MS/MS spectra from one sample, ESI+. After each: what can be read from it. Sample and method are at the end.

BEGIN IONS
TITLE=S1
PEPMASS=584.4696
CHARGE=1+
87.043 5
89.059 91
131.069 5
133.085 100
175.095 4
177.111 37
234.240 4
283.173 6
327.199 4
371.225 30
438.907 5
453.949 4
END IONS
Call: [M+NH4]+ of C30H62O9; a weak lead is CCCCCCCCCCCCCCOCCOCCOCCOCCOCCOCCOCCOCCO or something close to it. Class: Organooxygen compounds. Observed at 5.9 min. Energy setting: 27.
Peak formulas, by exact mass: m/z 87.043 C4H7O2+; m/z 89.059 C4H9O2+; m/z 131.069 C6H11O3+; m/z 133.085 C6H13O3+; m/z 175.095 C8H15O4+; m/z 177.111 C8H17O4+; m/z 283.173 C12H27O7+; m/z 327.199 C14H31O8+; m/z 371.225 C16H35O9+
Candidates for C30H62O9 [M+NH4]+, with the chance of each: 59% CCCCCCCCCCCCCCOCCOCCOCCOCCOCCOCCOCCOCCO; 41% none of these

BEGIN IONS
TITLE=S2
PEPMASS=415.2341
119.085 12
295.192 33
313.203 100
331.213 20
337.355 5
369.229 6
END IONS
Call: Ranked ion formulas (unconfirmed): C22H31N4O4+, score 0.31. Observed at 5.9 min. Energy setting: 27.

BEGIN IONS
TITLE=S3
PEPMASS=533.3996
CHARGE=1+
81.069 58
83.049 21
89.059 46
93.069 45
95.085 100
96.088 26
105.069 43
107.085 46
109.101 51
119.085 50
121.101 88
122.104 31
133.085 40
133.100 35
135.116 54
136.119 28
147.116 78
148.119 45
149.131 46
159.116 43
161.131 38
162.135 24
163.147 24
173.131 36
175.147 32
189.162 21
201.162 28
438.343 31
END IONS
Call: C32H54NO5+; most likely C32H50O5 as [M+NH4]+. No structure assigned. The selected precursor is its M+1 isotope peak. Observed at 6.0 min. Energy setting: 27.

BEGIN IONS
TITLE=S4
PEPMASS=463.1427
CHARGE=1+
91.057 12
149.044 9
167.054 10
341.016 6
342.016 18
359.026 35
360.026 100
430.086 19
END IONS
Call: Likely siloxane background ion. This scan alone may not settle the call. Observed at 6.0 min. Energy setting: 27.

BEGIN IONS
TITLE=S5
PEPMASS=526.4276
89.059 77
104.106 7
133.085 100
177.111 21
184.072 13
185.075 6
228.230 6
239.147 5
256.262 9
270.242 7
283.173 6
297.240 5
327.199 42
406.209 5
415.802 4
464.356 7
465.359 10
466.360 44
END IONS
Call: C27H60NO8+; most likely C27H56O8 as [M+NH4]+. No structure assigned. Class: Organooxygen compounds. Observed at 6.0 min. Energy setting: 27.
Peak formulas, by exact mass: m/z 228.230 C14H30NO+; m/z 239.147 C10H23O6+; m/z 256.262 C16H34NO+; m/z 270.242 C16H32NO2+; m/z 283.173 C12H27O7+; m/z 327.199 C14H31O8+; m/z 464.356 C24H50NO7+
Candidates for C27H56O8 [M+NH4]+, with the chance of each: 13% CCCCCCCCCCCCCOCCOCCOCCOCCOCCOCCOCCO; 4% CCCCCCCCCCCC(C)OCCOCCOCCOCCOCCOCCOCCO (in silico); 83% none of these

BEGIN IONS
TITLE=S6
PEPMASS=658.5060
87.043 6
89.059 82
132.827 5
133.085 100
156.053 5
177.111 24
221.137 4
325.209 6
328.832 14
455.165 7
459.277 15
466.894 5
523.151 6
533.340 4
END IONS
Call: C33H72NO11+; most likely C33H68O11 as [M+NH4]+. No structure assigned. Class: Organooxygen compounds. Observed at 6.0 min. Energy setting: 27.
Peak formulas, by exact mass: m/z 87.043 C4H7O2+; m/z 89.059 C4H9O2+; m/z 133.085 C6H13O3+; m/z 177.111 C8H17O4+; m/z 221.137 C10H21O5+; m/z 459.277 C20H43O11+
Candidates for C33H68O11 [M+NH4]+, with the chance of each: 23% C13-Alcohol-10-ethoxylate, CCCCCCCCCCCCCOCCOCCOCCOCCOCCOCCOCCOCCOCCOCCO; 20% CCCCCCCCCCCC(C)OCCOCCOCCOCCOCCOCCOCCOCCOCCOCCO; 5% CC(C)CCCCCCCCCCOCCOCCOCCOCCOCCOCCOCCOCCOCCOCCO; 52% none of these

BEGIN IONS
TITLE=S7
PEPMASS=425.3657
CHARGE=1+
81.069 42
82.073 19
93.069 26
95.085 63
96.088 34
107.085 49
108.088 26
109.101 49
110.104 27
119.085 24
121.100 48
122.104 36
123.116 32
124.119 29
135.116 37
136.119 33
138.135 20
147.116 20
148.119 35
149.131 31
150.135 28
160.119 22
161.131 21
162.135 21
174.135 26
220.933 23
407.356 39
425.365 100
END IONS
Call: Tentative composition C26H49O4+. This spectrum alone may not be enough to confirm it. Observed at 6.0 min. Energy setting: 27.
Peak formulas, by exact mass: m/z 81.069 C6H9+; m/z 93.069 C7H9+; m/z 95.085 C7H11+; m/z 107.085 C8H11+; m/z 109.101 C8H13+; m/z 119.085 C9H11+; m/z 121.100 C9H13+; m/z 123.116 C9H15+; m/z 135.116 C10H15+; m/z 147.116 C11H15+; m/z 149.131 C11H17+; m/z 161.131 C12H17+

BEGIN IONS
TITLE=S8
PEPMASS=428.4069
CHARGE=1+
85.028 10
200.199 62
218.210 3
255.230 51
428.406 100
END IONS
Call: Tentative composition C26H54NO3+. Observed at 6.0 min. Energy setting: 27.
Peak formulas, by exact mass: m/z 85.028 C4H5O2+; m/z 200.199 C12H26NO+; m/z 218.210 C12H28NO2+; m/z 255.230 C16H31O2+; m/z 428.406 C26H54NO3+ (precursor)

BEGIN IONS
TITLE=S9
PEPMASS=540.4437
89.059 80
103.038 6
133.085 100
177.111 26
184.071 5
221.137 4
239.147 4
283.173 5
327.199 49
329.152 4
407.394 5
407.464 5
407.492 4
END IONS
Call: [M+NH4]+ of C28H58O8; a weak lead is CCCCCCCCCCCCCCOCCOCCOCCOCCOCCOCCOCCO or something close to it. Class: Organooxygen compounds. The spectrum may be mixed. Observed at 6.0 min. Energy setting: 27.
Peak formulas, by exact mass: m/z 103.038 C4H7O3+; m/z 239.147 C10H23O6+; m/z 283.173 C12H27O7+; m/z 327.199 C14H31O8+
Candidates for C28H58O8 [M+NH4]+, with the chance of each: 59% CCCCCCCCCCCCCCOCCOCCOCCOCCOCCOCCOCCO; 41% none of these

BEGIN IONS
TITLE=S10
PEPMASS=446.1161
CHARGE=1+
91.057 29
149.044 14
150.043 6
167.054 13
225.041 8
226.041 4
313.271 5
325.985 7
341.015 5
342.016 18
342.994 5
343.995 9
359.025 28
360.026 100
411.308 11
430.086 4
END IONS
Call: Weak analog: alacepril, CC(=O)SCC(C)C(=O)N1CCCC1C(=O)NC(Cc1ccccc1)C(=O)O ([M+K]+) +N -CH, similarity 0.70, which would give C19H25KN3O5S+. Observed at 6.0 min. Energy setting: 27.

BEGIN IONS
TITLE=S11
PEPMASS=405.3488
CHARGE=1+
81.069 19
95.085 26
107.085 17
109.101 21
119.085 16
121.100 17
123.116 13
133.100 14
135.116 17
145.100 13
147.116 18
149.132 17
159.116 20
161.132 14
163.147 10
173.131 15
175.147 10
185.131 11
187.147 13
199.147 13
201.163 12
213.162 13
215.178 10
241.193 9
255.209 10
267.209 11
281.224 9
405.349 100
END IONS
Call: Tentative composition C30H45+. Observed at 6.0 min. Energy setting: 27.
Peak formulas, by exact mass: m/z 81.069 C6H9+; m/z 95.085 C7H11+; m/z 107.085 C8H11+; m/z 109.101 C8H13+; m/z 119.085 C9H11+; m/z 121.100 C9H13+; m/z 123.116 C9H15+; m/z 133.100 C10H13+; m/z 135.116 C10H15+; m/z 145.100 C11H13+; m/z 147.116 C11H15+; m/z 149.132 C11H17+; m/z 159.116 C12H15+; m/z 161.132 C12H17+; m/z 163.147 C12H19+; m/z 173.131 C13H17+; m/z 175.147 C13H19+; m/z 185.131 C14H17+; m/z 187.147 C14H19+; m/z 199.147 C15H19+; m/z 201.163 C15H21+; m/z 213.162 C16H21+; m/z 215.178 C16H23+; m/z 241.193 C18H25+; m/z 255.209 C19H27+; m/z 267.209 C20H27+; m/z 281.224 C21H29+; m/z 405.349 C30H45+ (precursor)

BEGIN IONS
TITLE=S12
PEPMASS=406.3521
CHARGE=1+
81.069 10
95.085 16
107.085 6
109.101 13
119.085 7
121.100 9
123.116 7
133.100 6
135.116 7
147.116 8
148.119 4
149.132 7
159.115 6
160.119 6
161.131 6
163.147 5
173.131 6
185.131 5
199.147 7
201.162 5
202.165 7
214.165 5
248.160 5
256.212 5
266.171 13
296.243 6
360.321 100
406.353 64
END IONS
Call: Tentative composition C30H45+. The selected precursor is its M+1 isotope peak. Observed at 6.0 min. Energy setting: 27.

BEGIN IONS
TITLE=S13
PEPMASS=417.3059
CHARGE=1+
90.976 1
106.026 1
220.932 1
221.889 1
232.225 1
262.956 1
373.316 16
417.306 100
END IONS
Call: Tentative composition C23H42N2NaO3+. This scan alone may not settle the call. Observed at 6.0 min. Energy setting: 27.
Peak formulas, by exact mass: m/z 106.026 C4H5NNaO+; m/z 232.225 C13H30NO2+; m/z 373.316 C22H42N2NaO+; m/z 417.306 C23H42N2NaO3+ (precursor)

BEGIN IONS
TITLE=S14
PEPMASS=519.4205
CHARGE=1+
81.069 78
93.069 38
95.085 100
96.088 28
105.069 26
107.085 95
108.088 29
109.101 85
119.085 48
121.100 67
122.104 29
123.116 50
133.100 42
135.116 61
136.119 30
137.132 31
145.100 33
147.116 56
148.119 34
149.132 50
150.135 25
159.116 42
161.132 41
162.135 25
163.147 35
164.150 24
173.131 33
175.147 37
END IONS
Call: C32H56NO4+; most likely C32H52O4 as [M+NH4]+. No structure assigned. The selected precursor is its M+1 isotope peak. Observed at 6.0 min. Energy setting: 27.

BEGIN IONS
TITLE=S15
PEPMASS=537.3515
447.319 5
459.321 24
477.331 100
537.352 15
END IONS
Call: Tentative composition C32H50NaO5+. Observed at 6.0 min. Energy setting: 27.
Peak formulas, by exact mass: m/z 477.331 C30H46NaO3+; m/z 537.352 C32H50NaO5+ (precursor)
Candidates for C32H50O5 [M+Na]+, with the chance of each: 37% Alisol B 23-acetate, CC(=O)OC(CC(C)C1=C2CC(O)C3C4(C)CCC(=O)C(C)(C)C4CCC3(C)C2(C)CC1)C1OC1(C)C; 9% Integracide B, C=C(CCC(C)C1CC=C2C3=C(C(O)C(OC(C)=O)C21C)C1(C)CC(O)C(O)C(C)(C)C1CC3)C(C)C; 54% none of these

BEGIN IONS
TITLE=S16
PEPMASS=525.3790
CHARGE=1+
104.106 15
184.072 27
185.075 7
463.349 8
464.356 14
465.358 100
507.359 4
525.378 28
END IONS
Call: Tentative composition C32H52NaO4+. The selected precursor is its M+2 isotope peak. Observed at 6.0 min. Energy setting: 27.

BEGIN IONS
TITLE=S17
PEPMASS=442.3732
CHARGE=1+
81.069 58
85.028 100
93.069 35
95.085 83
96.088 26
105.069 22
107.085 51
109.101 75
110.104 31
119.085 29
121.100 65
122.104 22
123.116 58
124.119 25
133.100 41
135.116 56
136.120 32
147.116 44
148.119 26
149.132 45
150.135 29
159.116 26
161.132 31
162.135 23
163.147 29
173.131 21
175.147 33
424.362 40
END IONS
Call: The ion is C30H49O2+. Class: Prenol lipids. The selected precursor is its M+1 isotope peak. Observed at 6.0 min. Energy setting: 27.

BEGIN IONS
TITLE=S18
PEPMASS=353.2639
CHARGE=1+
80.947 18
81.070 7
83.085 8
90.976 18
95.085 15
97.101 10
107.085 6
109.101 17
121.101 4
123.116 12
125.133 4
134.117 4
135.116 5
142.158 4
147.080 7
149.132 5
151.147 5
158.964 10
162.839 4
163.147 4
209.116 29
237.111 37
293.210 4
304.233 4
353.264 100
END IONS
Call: Tentative composition C19H38NaO4+. This scan alone may not settle the call. Observed at 6.1 min. Energy setting: 27.
Peak formulas, by exact mass: m/z 81.070 C6H9+; m/z 83.085 C6H11+; m/z 95.085 C7H11+; m/z 97.101 C7H13+; m/z 107.085 C8H11+; m/z 109.101 C8H13+; m/z 121.101 C9H13+; m/z 123.116 C9H15+; m/z 125.133 C9H17+; m/z 135.116 C10H15+; m/z 149.132 C11H17+; m/z 151.147 C11H19+; m/z 163.147 C12H19+; m/z 209.116 C10H18NaO3+; m/z 293.210 C16H30NaO3+; m/z 353.264 C19H38NaO4+ (precursor)

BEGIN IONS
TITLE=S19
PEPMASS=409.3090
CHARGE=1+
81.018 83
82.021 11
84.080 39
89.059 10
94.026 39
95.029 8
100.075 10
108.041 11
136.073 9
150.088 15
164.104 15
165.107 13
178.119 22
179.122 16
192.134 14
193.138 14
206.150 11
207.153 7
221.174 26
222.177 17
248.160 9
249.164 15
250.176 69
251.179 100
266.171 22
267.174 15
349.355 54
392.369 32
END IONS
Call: Small ions: 89.059 C4H9O2+, 84.080 C5H10N+. Commonly read as 84.080 (lysine or pipecolate immonium), though other structures fit. Observed at 6.1 min. Energy setting: 27.

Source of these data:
Organism: Helicoverpa armigera
Instrument: Thermo Fusion Tribrid Orbitrap
Time: mid response (12-24 h)
Medium: artificial diet
Material: whole larvae
Treatment: artificial diet (control)
Method: positive mode
Sample: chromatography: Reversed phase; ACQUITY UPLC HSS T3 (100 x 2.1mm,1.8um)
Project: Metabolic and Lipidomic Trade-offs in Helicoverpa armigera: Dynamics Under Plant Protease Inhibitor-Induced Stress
